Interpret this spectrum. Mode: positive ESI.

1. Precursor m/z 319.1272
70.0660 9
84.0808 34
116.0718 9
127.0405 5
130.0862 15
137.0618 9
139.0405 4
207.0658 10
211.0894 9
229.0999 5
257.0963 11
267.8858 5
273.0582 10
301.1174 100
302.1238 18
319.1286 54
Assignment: Neutral losses: H2O to 301.1174. Formula candidates: C16H19N2O5+ (66% of fragment height). The first would be C16H18N2O5 as [M+H]+. Assuming C16H19N2O5+: peaks explained: 301.1174 C16H17N2O4+, 207.0658 C11H11O4+, 130.0862 C6H12NO2+, 84.0808 C5H10N+, 70.0660 C4H8N+. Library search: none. Retention 54 s.

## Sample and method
Species: Homo sapiens
Mass spectrometer: Q Exactive
Study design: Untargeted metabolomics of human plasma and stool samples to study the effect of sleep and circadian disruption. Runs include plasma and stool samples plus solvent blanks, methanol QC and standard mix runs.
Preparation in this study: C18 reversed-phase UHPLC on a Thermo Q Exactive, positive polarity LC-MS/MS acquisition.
Method: C18 RP-UHPLC, positive mode, Q Exactive
Material: feces
Title: ONR HumanStudy
Tags: Sleep
